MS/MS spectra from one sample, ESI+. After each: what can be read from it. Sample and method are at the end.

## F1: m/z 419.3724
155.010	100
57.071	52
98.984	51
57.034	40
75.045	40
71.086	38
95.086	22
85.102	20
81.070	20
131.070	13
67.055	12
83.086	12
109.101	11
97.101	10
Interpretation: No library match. No confident formula. Small ions: 109.101 C8H13+, 97.101 C7H13+, 95.086 C7H11+, 85.102 C6H13+, 83.086 C6H11+, 81.070 C6H9+, 75.045 C3H7O2+, 71.086 C5H11+, 67.055 C5H7+, 57.071 C4H9+, 57.034 C3H5O+. RT = 203 s

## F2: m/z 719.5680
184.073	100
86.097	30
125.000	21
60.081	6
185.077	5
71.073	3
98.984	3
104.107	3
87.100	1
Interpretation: Ion C39H80N2O7P+, likely [M+H]+ of C39H79N2O7P; structure open. RT = 204 s.
Fragment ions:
  60.081: C3H10N+
  86.097: C5H12N+
  125.000: C2H6O4P+
  184.073: C5H15NO4P+

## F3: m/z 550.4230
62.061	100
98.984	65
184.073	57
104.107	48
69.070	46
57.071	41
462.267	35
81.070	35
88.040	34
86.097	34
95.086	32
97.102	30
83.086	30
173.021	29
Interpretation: Tentatively the lipid LPE O-24:1 (C29H60NO6P, [M+H]+). RT = 204 s.
Fragment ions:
  57.071: C4H9+
  62.061: C2H8NO+
  69.070: C5H9+
  81.070: C6H9+
  83.086: C6H11+
  86.097: C5H12N+
  88.040: C3H6NO2+
  95.086: C7H11+
  97.102: C7H13+
  98.984: H4O4P+
  104.107: C5H14NO+
  173.021: C3H10O6P+
  184.073: C5H15NO4P+

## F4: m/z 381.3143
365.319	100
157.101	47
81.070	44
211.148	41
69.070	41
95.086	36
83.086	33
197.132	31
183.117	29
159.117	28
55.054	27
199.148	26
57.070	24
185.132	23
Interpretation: Ion C27H41O+, likely [M+H-2H2O]+ of C27H44O3; structure open. Class: Steroids and steroid derivatives. RT = 205 s.
Structure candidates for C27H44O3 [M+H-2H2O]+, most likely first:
  7alpha-hydroperoxy-cholesta-5,8-dien-3beta-ol, CC(C)CCCC(C)C1CCC2C3=C(CCC21C)C1(C)CCC(O)CC1=CC3OO: 20%
  CC(CCCC(C)(C)O)C1CCC2C3=CC=C4CC(O)CC(O)C4(C)C3CCC21C: 14%
  1alpha,25-Dihydroxy-previtamin D3, CC1=C(C=CC2=CCCC3(C)C2CCC3C(C)CCCC(C)(C)O)CC(O)CC1O: 6%
  not listed: 60%
Fragment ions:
  55.054: C4H7+
  57.070: C4H9+
  69.070: C5H9+
  81.070: C6H9+
  83.086: C6H11+
  95.086: C7H11+
  157.101: C12H13+
  159.117: C12H15+
  183.117: C14H15+
  185.132: C14H17+
  197.132: C15H17+
  199.148: C15H19+
  211.148: C16H19+

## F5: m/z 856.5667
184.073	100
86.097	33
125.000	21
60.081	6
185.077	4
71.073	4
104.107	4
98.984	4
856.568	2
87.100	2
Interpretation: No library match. No confident formula. Small ions: 86.097 C5H12N+, 60.081 C3H10N+. RT = 205 s

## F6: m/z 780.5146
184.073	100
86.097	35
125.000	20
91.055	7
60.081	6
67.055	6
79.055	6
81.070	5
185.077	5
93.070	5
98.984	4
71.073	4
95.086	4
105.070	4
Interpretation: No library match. No confident formula. Small ions: 91.055 C7H7+, 86.097 C5H12N+, 81.070 C6H9+, 79.055 C6H7+, 67.055 C5H7+, 60.081 C3H10N+. RT = 206 s

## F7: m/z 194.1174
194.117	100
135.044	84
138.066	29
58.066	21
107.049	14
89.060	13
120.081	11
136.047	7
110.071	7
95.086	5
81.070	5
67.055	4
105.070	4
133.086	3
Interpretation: Composition C11H16NO2+; not identified further. A better scan would help confirm this. RT = 206 s.
Fragment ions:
  58.066: C3H8N+
  67.055: C5H7+
  81.070: C6H9+
  95.086: C7H11+ loss of C4H5NO2
  105.070: C8H9+ loss of C3H7NO2
  107.049: C7H7O+ loss of C4H9NO
  120.081: C8H10N+ loss of C3H6O2
  135.044: C8H7O2+ loss of C3H9N
  194.117: C11H16NO2+ (precursor)

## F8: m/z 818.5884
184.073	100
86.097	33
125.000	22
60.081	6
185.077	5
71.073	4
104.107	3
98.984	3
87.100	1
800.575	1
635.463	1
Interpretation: Tentatively the lipid PC 36:2;O2 (C44H84NO10P, [M+H]+). RT = 207 s.
Fragment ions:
  60.081: C3H10N+
  86.097: C5H12N+
  125.000: C2H6O4P+
  184.073: C5H15NO4P+

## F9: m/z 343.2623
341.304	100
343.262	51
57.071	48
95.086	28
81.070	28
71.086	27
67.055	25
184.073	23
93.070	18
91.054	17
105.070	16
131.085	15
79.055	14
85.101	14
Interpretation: Composition C23H35O2+; not identified further. Class: Fatty Acyls. RT = 208 s.
Fragment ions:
  57.071: C4H9+
  67.055: C5H7+
  71.086: C5H11+
  79.055: C6H7+
  81.070: C6H9+
  85.101: C6H13+
  91.054: C7H7+
  93.070: C7H9+
  95.086: C7H11+
  105.070: C8H9+
  131.085: C10H11+
  343.262: C23H35O2+ (precursor)

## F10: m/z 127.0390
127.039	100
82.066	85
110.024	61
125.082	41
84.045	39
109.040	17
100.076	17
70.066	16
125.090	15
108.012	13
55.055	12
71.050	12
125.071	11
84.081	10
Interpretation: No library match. No confident formula. Small ions: 71.050 C4H7O+, 55.055 C4H7+. RT = 209 s

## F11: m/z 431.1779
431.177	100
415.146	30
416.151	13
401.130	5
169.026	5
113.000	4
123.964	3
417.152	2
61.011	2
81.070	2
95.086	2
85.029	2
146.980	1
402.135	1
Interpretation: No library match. No confident formula. Small ions: 95.086 C7H11+, 85.029 C4H5O2+, 81.070 C6H9+. RT = 210 s

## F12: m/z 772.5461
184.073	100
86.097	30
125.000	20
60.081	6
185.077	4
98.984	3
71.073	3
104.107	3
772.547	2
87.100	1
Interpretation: Likely the lipid PC 34:3;O (C42H78NO9P, [M+H]+). RT = 210 s.
Fragment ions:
  60.081: C3H10N+
  86.097: C5H12N+
  125.000: C2H6O4P+
  184.073: C5H15NO4P+
  772.547: C42H79NO9P+ (precursor)

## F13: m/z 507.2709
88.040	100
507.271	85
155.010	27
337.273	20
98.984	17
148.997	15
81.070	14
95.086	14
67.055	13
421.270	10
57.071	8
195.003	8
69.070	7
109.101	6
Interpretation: Best ion formula, uncertain: C29H40NaO6+. This ion alone may not settle the call. RT = 210 s

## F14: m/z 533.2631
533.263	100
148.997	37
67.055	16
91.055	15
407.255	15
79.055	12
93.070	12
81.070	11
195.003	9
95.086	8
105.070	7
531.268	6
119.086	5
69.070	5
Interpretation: Ion C27H43NaO7P+, likely [M+Na]+ of C27H43O7P; structure open. Class: Glycerophospholipids. RT = 210 s.
Structure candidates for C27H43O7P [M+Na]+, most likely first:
  CCC=CCC=CCC=CCC=CCC=CCC=CCCC(=O)OCC(O)COP(=O)(O)OCC (in silico): 19%
  CCC=CCC=CCC=CCC=CCC=CCC=CCCC(=O)OCC(O)COP(=O)(OC)OC: 3%
  not listed: 78%
Fragment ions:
  67.055: C5H7+
  69.070: C5H9+
  79.055: C6H7+
  81.070: C6H9+
  91.055: C7H7+
  93.070: C7H9+
  95.086: C7H11+
  105.070: C8H9+
  119.086: C9H11+
  148.997: C2H7NaO4P+
  195.003: C3H9NaO6P+
  533.263: C27H43NaO7P+ (precursor)

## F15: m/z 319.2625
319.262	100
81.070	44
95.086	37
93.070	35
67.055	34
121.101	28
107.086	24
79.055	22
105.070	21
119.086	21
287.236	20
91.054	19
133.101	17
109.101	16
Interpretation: Tentatively the lipid FA 20:3;O methyl ester (C21H36O3, [M+H-H2O]+). RT = 211 s.
Fragment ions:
  67.055: C5H7+
  79.055: C6H7+
  81.070: C6H9+
  91.054: C7H7+
  93.070: C7H9+
  95.086: C7H11+
  105.070: C8H9+
  107.086: C8H11+
  109.101: C8H13+
  119.086: C9H11+
  121.101: C9H13+
  133.101: C10H13+
  287.236: C20H31O+ loss of CH4O
  319.262: C21H35O2+ (precursor)

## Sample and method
Source: Mus musculus
MS platform: Q Exactive Plus
Health: acute Chagas disease
Material: oesophagus
Method: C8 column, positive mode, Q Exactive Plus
Strain: C3H/HeJ
Treatment: infected, carnitine
Time: 17 days after infection
Dataset: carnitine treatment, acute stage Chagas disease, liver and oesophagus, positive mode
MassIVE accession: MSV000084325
